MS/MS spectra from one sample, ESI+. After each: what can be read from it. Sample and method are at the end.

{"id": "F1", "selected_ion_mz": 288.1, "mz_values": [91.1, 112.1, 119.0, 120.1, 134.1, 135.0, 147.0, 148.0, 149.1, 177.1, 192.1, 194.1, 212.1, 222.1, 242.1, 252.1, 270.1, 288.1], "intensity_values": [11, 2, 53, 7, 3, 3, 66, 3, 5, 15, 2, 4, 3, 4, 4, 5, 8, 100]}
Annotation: C16H18NO4+; most likely C16H17NO4 as [M+H]+. No structure assigned. Elutes at 1.3 min.

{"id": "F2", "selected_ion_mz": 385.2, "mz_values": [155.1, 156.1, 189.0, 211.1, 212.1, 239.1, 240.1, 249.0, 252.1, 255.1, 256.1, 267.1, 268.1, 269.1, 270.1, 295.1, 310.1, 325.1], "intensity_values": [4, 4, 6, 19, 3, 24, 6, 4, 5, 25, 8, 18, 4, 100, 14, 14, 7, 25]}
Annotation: Ion formula probably C22H25O6+. This ion alone may not settle the call. Elutes at 3.6 min.

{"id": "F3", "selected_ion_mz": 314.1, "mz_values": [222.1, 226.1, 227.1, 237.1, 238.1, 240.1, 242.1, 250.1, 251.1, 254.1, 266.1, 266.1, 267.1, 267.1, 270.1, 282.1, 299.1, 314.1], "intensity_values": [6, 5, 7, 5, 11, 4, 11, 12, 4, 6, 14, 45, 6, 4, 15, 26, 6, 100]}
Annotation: C18H20NO4+; most likely C18H19NO4 as [M+H]+. No structure assigned. Elutes at 2.0 min.

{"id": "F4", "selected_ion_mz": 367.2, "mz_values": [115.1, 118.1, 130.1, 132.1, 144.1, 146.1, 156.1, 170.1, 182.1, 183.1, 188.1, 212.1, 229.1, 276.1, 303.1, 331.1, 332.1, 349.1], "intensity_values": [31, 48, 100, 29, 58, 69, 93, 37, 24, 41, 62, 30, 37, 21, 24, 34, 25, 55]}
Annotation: Ion formula probably C17H23N2O7+. This spectrum alone may not be enough to confirm it. Elutes at 1.7 min.

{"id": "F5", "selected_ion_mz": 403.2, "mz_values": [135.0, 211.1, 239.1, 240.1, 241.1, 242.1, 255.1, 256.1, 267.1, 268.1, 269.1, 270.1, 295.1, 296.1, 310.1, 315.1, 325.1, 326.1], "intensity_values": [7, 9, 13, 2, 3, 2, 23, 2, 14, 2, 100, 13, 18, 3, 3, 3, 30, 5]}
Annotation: Ion formula probably C22H27O7+. Elutes at 3.6 min.

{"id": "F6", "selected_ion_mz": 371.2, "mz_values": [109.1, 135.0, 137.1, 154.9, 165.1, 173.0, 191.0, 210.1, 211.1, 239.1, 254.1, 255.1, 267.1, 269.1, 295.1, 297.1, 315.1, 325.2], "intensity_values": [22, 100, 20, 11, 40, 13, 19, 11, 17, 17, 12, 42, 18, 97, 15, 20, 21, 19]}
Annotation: C21H23O6+; most likely C21H22O6 as [M+H]+. No structure assigned. Elutes at 3.6 min.

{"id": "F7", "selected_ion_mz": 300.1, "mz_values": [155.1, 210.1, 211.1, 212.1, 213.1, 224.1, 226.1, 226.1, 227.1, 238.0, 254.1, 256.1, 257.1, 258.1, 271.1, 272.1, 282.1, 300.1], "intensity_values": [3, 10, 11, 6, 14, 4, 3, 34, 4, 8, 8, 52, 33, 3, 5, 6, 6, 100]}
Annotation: Ion formula probably C16H14NO5+. Elutes at 1.7 min.
Candidates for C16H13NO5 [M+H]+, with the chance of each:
- 8-O-methylbostrycoidin, COc1cc(OC)c2c(c1O)C(=O)c1cc(C)ncc1C2=O, p=0.05
- Marshdine, COc1cc(O)c2c(=O)c3ccc4c(c3n(C)c2c1)OCO4, p=0.03
- COc1cc(C(C)=O)c2c(=O)c3cnc(CO)cc3oc2c1, p=0.03
- not listed, p=0.89

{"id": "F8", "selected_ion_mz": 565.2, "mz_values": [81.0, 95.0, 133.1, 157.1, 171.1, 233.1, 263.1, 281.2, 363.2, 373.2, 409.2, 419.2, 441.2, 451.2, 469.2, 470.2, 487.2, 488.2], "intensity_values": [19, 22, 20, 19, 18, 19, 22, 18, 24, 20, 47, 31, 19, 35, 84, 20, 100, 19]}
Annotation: Ion formula probably C33H33N4O5+. A better scan would help confirm this. Elutes at 3.3 min.

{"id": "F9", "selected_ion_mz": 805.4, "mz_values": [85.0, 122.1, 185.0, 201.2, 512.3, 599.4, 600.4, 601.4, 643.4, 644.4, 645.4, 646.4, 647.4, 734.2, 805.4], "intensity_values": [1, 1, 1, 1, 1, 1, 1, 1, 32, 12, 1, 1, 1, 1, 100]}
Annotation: C41H66NaO14+; most likely C41H66O14 as [M+Na]+. No structure assigned. Elutes at 2.9 min.
Candidates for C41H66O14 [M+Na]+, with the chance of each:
- Ilekudinoside D, CC1CCC2(C(=O)OC3OC(CO)C(O)C(O)C3O)CCC3(C)C(=CCC4C5(C)CCC(OC6OCC(O)C(O)C6O)C(C)(CO)C5CCC43C)C2C1(C)O, p=0.09
- CC1(C)CCC2(C(=O)OC3OC(CO)C(O)C(O)C3O)C(O)CC3(C)C(=CCC4C5(C)CCC(OC6OCC(O)C(O)C6O)C(C)(CO)C5CCC43C)C2C1, p=0.03
- not listed, p=0.88

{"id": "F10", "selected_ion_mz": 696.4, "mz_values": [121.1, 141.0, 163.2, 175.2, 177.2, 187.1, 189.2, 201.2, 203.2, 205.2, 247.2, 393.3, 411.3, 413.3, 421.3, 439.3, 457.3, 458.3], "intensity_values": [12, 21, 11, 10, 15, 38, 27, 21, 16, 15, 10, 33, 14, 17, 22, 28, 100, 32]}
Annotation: [M+NH4]+ of C36H54O12; probably Medicagenic acid 3-O-b-glucuronide, CC1(C)CCC2(C(=O)O)CCC3(C)C(=CCC4C5(C)CC(O)C(OC6OC(C(=O)O)C(O)C(O)C6O)C(C)(C(=O)O)C5CCC43C)C2C1 or a near isomer. Elutes at 3.2 min.
Candidates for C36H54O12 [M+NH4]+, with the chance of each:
- Medicagenic acid 3-O-b-glucuronide, CC1(C)CCC2(C(=O)O)CCC3(C)C(=CCC4C5(C)CC(O)C(OC6OC(C(=O)O)C(O)C(O)C6O)C(C)(C(=O)O)C5CCC43C)C2C1, p=0.10
- not listed, p=0.90

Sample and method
MS platform: Maxis II HD Bruker q-TOF
Run type: standard
Title: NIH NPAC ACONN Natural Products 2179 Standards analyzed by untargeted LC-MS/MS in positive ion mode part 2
